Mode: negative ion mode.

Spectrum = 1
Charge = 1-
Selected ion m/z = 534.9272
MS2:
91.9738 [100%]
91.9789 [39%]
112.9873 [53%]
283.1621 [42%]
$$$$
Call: Likely inorganic or metal-containing ion. RT = 24.8 min CE 27.5.

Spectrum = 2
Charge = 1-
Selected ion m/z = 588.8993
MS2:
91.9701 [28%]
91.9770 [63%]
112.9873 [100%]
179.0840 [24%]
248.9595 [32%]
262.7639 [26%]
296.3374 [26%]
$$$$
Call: Likely inorganic or metal-containing ion. RT = 24.6 min CE 27.5.

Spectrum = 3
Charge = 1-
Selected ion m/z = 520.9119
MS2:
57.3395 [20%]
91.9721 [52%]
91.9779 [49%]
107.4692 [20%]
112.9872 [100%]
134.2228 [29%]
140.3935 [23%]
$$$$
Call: Likely inorganic or metal-containing ion. This scan alone may not settle the call. RT = 23.2 min CE 27.5.

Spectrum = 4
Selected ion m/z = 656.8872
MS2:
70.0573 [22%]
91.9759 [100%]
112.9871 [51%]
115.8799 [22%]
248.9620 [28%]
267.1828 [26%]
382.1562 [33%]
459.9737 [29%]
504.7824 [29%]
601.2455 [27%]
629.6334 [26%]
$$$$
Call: Likely inorganic or metal-containing ion. RT = 24.6 min CE 27.5.

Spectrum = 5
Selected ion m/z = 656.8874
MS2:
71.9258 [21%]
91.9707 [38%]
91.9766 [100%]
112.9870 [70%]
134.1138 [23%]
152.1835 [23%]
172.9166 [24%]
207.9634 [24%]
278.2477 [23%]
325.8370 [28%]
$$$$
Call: Likely inorganic or metal-containing ion. This scan alone may not settle the call. RT = 24.3 min CE 27.5.

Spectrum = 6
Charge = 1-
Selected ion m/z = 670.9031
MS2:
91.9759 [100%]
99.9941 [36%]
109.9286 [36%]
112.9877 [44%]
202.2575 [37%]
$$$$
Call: Likely inorganic or metal-containing ion. RT = 23.7 min CE 27.5.

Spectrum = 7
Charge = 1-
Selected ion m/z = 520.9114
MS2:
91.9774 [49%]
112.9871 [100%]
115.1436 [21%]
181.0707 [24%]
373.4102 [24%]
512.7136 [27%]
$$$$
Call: Likely inorganic or metal-containing ion. RT = 24.0 min CE 27.5.

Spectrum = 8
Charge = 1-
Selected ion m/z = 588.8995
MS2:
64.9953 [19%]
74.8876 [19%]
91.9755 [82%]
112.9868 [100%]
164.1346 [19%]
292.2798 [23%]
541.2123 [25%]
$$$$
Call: Likely inorganic or metal-containing ion. This scan alone may not settle the call. RT = 24.3 min CE 27.5.

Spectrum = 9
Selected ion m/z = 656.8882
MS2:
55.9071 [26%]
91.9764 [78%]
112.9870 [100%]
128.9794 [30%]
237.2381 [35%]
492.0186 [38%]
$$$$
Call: Likely inorganic or metal-containing ion. RT = 23.2 min CE 27.5.

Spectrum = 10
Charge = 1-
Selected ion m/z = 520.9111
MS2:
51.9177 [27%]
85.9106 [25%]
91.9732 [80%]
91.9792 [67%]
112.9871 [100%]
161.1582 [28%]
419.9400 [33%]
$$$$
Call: Likely inorganic or metal-containing ion. This scan alone may not settle the call. RT = 24.3 min CE 27.5.

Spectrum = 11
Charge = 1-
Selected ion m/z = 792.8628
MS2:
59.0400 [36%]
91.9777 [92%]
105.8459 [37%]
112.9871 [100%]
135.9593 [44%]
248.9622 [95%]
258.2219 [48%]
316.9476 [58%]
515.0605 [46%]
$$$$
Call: Reads as salt cluster ion (C12H12O24Na11-). RT = 24.0 min CE 27.5.

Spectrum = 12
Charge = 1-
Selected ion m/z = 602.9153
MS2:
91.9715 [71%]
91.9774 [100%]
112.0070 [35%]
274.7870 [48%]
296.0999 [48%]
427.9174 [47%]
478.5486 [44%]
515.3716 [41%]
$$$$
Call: Likely inorganic or metal-containing ion. RT = 23.3 min CE 27.5.

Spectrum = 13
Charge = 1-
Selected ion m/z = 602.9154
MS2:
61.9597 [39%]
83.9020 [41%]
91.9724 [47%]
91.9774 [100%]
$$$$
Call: Likely inorganic or metal-containing ion. RT = 23.6 min CE 27.5.

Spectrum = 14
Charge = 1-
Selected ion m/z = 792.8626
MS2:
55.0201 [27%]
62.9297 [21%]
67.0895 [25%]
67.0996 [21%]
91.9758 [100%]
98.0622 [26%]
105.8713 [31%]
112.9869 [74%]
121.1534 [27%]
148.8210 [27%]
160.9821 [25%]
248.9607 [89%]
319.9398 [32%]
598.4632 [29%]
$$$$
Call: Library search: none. No confident formula. Fragments with one fitting formula: 98.0622 C5H8NO-, 55.0201 C3H3O-. RT = 23.6 min CE 27.5.

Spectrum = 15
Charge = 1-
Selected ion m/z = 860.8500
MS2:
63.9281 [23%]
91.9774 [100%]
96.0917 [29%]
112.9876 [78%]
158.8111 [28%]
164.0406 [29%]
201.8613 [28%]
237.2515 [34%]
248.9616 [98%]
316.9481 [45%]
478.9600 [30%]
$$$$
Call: Reads as salt cluster ion (C13H13O26Na12-). RT = 24.7 min CE 27.5.

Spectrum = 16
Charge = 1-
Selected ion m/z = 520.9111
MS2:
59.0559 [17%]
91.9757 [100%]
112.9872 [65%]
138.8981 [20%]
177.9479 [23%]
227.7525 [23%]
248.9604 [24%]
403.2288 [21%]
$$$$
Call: Likely inorganic or metal-containing ion. RT = 24.7 min CE 27.5.

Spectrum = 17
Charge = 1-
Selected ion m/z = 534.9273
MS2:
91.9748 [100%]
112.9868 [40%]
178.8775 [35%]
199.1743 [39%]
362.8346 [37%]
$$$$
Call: Likely inorganic or metal-containing ion. RT = 24.1 min CE 27.5.

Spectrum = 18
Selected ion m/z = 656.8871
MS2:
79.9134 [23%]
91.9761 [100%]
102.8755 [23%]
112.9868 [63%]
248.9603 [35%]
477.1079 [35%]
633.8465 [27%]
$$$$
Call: Likely inorganic or metal-containing ion. RT = 25.0 min CE 27.5.

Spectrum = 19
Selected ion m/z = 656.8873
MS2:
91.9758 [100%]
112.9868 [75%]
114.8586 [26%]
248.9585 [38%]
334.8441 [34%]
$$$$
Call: Likely inorganic or metal-containing ion. RT = 23.6 min CE 27.5.

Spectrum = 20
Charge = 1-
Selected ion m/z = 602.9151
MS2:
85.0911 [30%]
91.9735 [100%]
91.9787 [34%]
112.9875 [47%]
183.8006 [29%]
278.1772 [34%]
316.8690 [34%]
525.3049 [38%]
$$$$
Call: Likely inorganic or metal-containing ion. RT = 24.3 min CE 27.5.

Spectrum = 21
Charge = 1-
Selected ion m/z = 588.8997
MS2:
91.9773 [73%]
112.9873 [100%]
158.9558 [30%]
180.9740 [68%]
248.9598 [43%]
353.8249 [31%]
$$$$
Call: Likely inorganic or metal-containing ion. RT = 23.5 min CE 27.5.

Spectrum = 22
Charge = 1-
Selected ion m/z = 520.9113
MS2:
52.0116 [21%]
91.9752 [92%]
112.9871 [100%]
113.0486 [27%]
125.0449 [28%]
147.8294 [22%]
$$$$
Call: Likely inorganic or metal-containing ion. RT = 23.6 min CE 27.5.

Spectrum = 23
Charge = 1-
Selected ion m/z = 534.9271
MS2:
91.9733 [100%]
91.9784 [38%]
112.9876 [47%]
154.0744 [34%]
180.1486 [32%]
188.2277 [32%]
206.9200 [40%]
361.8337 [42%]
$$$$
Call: Likely inorganic or metal-containing ion. RT = 24.4 min CE 27.5.

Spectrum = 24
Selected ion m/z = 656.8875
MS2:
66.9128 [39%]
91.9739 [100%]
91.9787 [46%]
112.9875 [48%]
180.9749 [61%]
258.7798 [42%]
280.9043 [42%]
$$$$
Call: Likely inorganic or metal-containing ion. RT = 23.9 min CE 27.5.

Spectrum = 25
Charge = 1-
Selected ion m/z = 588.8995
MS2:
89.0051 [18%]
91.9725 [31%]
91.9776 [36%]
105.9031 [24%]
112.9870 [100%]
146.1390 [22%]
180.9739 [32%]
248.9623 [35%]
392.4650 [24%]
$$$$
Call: Likely inorganic or metal-containing ion. RT = 23.9 min CE 27.5.

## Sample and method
Source: Mus musculus
Instrument: Thermo Q Exactive Orbitrap
Study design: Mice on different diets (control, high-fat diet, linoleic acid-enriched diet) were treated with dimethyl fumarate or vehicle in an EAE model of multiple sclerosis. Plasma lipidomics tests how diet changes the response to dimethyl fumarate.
Material: blood plasma
Treatment: dimethyl fumarate
Medium: high-fat diet
Sample metadata: chromatography: Reversed phase; Thermo Acclaim C30 (150 x 2.1mm,3um)
Project: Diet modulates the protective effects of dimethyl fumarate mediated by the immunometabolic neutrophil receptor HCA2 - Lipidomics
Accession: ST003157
